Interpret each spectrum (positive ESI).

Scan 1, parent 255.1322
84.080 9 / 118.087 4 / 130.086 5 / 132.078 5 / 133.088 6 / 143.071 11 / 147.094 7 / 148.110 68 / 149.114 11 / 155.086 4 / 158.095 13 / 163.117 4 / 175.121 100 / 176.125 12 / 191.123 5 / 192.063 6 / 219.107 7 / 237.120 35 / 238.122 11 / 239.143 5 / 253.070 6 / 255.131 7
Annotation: Tentatively pyrraline, NC(CCCCn1c(C=O)ccc1CO)C(=O)O or a related isomer (C12H18N2O4, [M+H]+). Likely class: Carboxylic acids and derivatives. Confidence 0.63. RT 2.4 min.
Peaks: 255.131 = C12H19N2O4+ (precursor); 237.120 = C12H17N2O3+ (H2O lost); 192.063 = C10H10NO3+ (C2H9NO lost); 175.121 = C11H15N2+ (CH4O4 lost); 158.095 = C11H12N+ (CH7NO4 lost); 148.110 = C10H14N+ (C2H5NO4 lost); 132.078 = C9H10N+ (C3H9NO4 lost); 130.086 = C6H12NO2+ (C6H7NO2 lost); 118.087 = C5H12NO2+ (C7H7NO2 lost); 84.080 = C5H10N+ (C7H9NO4 lost)
Candidates for C12H18N2O4 [M+H]+, with the chance of each: pyrraline, NC(CCCCn1c(C=O)ccc1CO)C(=O)O 0.32; NCCCCC(C(=O)O)n1c(C=O)ccc1CO (in silico) 0.03; none of these 0.65

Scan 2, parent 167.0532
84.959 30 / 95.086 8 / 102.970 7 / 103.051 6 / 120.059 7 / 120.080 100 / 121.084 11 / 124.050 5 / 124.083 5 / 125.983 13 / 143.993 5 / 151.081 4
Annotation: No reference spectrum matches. No formula scored well. By mass alone: 95.086 C7H11+. RT 1.4 min.

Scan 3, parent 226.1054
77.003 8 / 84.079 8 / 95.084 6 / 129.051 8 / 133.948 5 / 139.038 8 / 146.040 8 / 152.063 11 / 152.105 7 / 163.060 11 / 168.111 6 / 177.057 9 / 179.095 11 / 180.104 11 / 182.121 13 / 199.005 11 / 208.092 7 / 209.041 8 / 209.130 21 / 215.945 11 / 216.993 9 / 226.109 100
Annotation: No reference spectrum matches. No formula scored well. Losses from the precursor: C2H2O3 to 152.105. By mass alone: 84.079 C5H10N+. Often a marker: 84.079 (lysine or pipecolate immonium); isomers are possible. RT 0.8 min.

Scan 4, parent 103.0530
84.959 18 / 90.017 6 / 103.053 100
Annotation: Best ion formula, uncertain: C8H7+. May be an in-source fragment. RT 1.1 min.

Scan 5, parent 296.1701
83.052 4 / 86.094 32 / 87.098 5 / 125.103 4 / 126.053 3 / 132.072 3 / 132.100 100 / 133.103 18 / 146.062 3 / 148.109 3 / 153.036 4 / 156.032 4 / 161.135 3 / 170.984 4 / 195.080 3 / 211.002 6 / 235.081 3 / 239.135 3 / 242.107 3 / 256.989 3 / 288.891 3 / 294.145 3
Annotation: Best ion formula, uncertain: C12H26NO7+. A better scan would help confirm this. Confidence 0.82. RT 0.6 min.
Peaks: 132.100 = C6H14NO2+ (C6H12O5 lost); 86.094 = C5H12N+

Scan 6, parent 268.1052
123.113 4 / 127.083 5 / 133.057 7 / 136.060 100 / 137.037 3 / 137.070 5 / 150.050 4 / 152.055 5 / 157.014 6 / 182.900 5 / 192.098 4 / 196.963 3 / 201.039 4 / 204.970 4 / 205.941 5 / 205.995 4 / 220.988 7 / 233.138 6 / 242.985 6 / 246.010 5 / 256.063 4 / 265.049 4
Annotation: Ion C10H14N5O4+, likely [M+H]+ of C10H13N5O4; structure open. A better scan would help confirm this. Confidence 0.82. RT 0.9 min.
Peaks: 201.039 = C9H5N4O2+ (CH9NO2 lost); 152.055 = C5H6N5O+ (C5H8O3 lost); 150.050 = C3H8N3O4+ (C7H6N2 lost); 137.070 = C7H9N2O+ (C3H5N3O3 lost); 136.060 = C5H6N5+ (C5H8O4 lost)
Candidates for C10H13N5O4 [M+H]+, with the chance of each: Adenosine, Nc1ncnc2c1ncn2C1OC(CO)C(O)C1O 0.24; 2-(hydroxymethyl)-5-(2-imino-1H-purin-9-yl)oxolane-3,4-diol, N=c1nc2c(c[nH]1)ncn2C1OC(CO)C(O)C1O 0.03; none of these 0.73

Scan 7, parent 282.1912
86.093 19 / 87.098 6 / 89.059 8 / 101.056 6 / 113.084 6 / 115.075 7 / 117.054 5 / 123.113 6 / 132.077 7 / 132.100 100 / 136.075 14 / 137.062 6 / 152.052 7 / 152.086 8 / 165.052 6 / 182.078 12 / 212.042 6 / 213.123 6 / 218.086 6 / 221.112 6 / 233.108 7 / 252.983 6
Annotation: Ion C12H28NO6+, likely [M+H]+ of C12H27NO6; structure open. A better scan would help confirm this. Confidence 0.78. RT 0.7 min.
Peaks: 136.075 = C8H10NO+ (C4H18O5 lost); 132.100 = C6H14NO2+ (C6H14O4 lost); 117.054 = C5H9O3+ (C7H19NO3 lost); 115.075 = C6H11O2+ (C6H17NO4 lost); 89.059 = C4H9O2+ (C8H19NO4 lost)
Candidates for C12H27NO6 [M+H]+, with the chance of each: OCCOCCOCCOCCN(CCO)CCO 0.13; OCCOCCNCCOCCOCCOCCO 0.05; none of these 0.82

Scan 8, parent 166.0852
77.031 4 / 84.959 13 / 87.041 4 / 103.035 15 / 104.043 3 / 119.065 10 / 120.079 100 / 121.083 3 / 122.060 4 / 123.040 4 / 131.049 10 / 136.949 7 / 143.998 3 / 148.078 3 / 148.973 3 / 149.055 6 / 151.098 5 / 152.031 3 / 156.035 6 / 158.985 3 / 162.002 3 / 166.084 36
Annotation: Ion C9H12NO2+, likely [M+H]+ of C9H11NO2; structure open. Confidence 0.88. RT 1.0 min.
Peaks: 166.084 = C9H12NO2+ (precursor); 131.049 = C9H7O+ (H2O + NH3 lost); 120.079 = C8H10N+ (CH2O2 lost)
Candidates, with the chance of each: Phenylalanine, NC(Cc1ccccc1)C(=O)O as [M+H]+ 0.13; Cinnamic acid, O=C(O)C=Cc1ccccc1 as [M+NH4]+ 0.04; none of these 0.83

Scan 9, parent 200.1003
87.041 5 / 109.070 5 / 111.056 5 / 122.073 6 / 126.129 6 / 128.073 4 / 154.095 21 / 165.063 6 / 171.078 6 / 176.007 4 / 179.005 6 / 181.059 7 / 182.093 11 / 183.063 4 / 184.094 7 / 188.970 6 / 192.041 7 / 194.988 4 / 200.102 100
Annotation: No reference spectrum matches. No formula scored well. Losses from the precursor: H2O + NH3 to 165.063, CH2O2 to 154.095. RT 0.7 min.

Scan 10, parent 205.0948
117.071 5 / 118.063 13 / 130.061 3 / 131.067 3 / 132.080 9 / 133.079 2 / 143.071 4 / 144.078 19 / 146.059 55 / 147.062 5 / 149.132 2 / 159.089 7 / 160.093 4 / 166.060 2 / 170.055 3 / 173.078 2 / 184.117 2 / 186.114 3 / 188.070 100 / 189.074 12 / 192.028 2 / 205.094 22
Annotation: Likely Tryptophan, NC(Cc1c[nH]c2ccccc12)C(=O)O (C11H12N2O2, [M+H]+). Confidence 0.82. RT 2.3 min.
Peaks: 205.094 = C11H13N2O2+ (precursor); 188.070 = C11H10NO2+ (NH3 lost); 159.089 = C10H11N2+ tryptophan immonium; 146.059 = C9H8NO+ (C2H5NO lost); 144.078 = C10H10N+ (CH3NO2 lost); 132.080 = C9H10N+ (piece *Cc1c[nH]c2ccccc12); 118.063 = C8H8N+ (piece *c1c[nH]c2ccccc12)
Candidates for C11H12N2O2 [M+H]+, with the chance of each: Tryptophan, NC(Cc1c[nH]c2ccccc12)C(=O)O 0.82; none of these 0.18

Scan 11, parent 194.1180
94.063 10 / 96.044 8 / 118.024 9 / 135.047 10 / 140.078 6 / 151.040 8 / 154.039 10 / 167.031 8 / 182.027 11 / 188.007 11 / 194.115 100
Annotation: Composition C11H16NO2+; not identified further. A better scan would help confirm this. RT 2.1 min.

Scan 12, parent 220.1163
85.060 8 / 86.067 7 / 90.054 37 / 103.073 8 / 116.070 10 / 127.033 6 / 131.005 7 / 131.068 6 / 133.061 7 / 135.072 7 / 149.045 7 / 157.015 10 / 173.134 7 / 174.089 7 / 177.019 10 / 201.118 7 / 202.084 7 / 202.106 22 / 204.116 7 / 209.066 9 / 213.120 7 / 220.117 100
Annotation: Ion C9H18NO5+, likely [M+H]+ of C9H17NO5; structure open. RT 2.1 min.

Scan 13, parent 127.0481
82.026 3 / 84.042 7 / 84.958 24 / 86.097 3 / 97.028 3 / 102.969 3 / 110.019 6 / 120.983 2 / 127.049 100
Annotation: Reads as inorganic or metal-containing ion. A better scan would help confirm this. Confidence 0.65. RT 0.5 min.

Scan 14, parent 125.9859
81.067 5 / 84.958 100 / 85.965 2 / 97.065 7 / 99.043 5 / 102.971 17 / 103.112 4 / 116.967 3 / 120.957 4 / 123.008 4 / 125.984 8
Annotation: Likely magnesium adduct ion: MgC3H4NOS+. Confidence 0.61. RT 1.9 min.

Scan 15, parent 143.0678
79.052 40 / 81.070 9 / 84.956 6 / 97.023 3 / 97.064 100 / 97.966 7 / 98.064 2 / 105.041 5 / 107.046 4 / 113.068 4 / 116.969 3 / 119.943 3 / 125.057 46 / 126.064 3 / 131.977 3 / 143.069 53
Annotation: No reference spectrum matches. No formula scored well. Losses from the precursor: H2O to 125.057, CH2O2 + H2O to 79.052. RT 0.5 min.

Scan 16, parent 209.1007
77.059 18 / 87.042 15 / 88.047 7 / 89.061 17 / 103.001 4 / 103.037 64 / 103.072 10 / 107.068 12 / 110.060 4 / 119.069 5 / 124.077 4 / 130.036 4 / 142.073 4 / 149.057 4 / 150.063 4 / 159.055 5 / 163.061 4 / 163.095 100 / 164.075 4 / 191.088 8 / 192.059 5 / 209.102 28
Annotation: Ion C8H17O6+, likely [M+H]+ of C8H16O6; structure open. Confidence 0.79. RT 2.2 min.
Peaks: 209.102 = C8H17O6+ (precursor); 191.088 = C8H15O5+ (H2O lost); 163.095 = C7H15O4+ (CH2O2 lost); 119.069 = C5H11O3+ (C3H6O3 lost); 103.037 = C4H7O3+ (C4H10O3 lost); 103.001 = C3H3O4+ (C5H14O2 lost); 89.061 = C4H9O2+ (C4H8O4 lost); 87.042 = C4H7O2+ (C4H10O4 lost); 77.059 = C3H9O2+ (C5H8O4 lost)

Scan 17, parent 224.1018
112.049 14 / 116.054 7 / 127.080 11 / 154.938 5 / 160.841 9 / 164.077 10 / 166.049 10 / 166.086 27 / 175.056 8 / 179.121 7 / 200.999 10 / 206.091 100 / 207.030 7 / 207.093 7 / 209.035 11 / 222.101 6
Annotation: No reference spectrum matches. Candidate ion formulas, none certain: C10H14N3O3+ (39% of fragment height). Top candidate: [M+H]+ of C10H13N3O3. Assuming C10H14N3O3+: peaks explained: 206.091 C10H12N3O2+, 166.086 C9H12NO2+, 166.049 C8H8NO3+, 112.049 C4H6N3O+. Losses from the precursor: H2O to 206.091. RT 1.3 min.

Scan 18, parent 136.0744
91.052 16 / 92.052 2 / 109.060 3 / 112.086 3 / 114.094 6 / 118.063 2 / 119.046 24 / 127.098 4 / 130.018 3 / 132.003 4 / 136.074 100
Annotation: Best ion formula, uncertain: C8H10NO+. May be an in-source fragment. RT 0.6 min.

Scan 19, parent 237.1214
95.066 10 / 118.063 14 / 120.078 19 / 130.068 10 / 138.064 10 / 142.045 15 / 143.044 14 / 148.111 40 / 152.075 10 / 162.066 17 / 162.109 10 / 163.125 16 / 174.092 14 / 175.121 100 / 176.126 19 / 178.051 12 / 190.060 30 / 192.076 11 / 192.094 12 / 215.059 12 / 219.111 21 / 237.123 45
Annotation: Best ion formula, uncertain: C12H17N2O3+. Another ion of the same compound would help confirm this. Confidence 0.74. RT 2.3 min.
Peaks: 237.123 = C12H17N2O3+ (precursor); 219.111 = C12H15N2O2+ (H2O lost); 175.121 = C11H15N2+ (CH2O3 lost); 174.092 = C11H12NO+ (CH5NO2 lost); 148.111 = C10H14N+ (C2H3NO3 lost); 143.044 = C5H7N2O3+ (C7H10 lost); 118.063 = C8H8N+ (C4H9NO3 lost)

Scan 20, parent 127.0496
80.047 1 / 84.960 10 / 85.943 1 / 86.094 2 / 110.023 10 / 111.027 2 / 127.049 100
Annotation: Best ion formula, uncertain: C5H7N2O2+. RT 0.6 min.

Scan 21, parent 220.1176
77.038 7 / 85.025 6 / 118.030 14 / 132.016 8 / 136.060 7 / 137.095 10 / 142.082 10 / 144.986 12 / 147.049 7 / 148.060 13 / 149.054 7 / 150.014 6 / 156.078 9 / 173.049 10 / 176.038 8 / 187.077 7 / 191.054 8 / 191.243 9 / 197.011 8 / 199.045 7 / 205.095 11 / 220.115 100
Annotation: Composition C9H18NO5+; not identified further. A better scan would help confirm this. RT 0.9 min.

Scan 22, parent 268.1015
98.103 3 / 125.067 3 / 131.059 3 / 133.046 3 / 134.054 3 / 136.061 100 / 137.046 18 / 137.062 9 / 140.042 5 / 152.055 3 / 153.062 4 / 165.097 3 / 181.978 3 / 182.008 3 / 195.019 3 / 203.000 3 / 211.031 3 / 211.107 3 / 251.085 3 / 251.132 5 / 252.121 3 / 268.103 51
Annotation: Likely Adenosine, Nc1ncnc2c1ncn2C1OC(CO)C(O)C1O (C10H13N5O4, [M+H]+). Confidence 0.86. RT 1.0 min.
Peaks: 268.103 = C10H14N5O4+ (precursor); 136.061 = C5H6N5+ protonated adenine
Candidates for C10H13N5O4 [M+H]+, with the chance of each: Adenosine, Nc1ncnc2c1ncn2C1OC(CO)C(O)C1O 0.86; none of these 0.14

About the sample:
Species: Homo sapiens
Instrument: maXis
Study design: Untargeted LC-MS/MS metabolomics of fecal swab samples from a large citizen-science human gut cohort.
Clinical group: healthy
Extract: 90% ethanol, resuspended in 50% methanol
Material: feces
Data set: AmericanGut3K dataset
Accession: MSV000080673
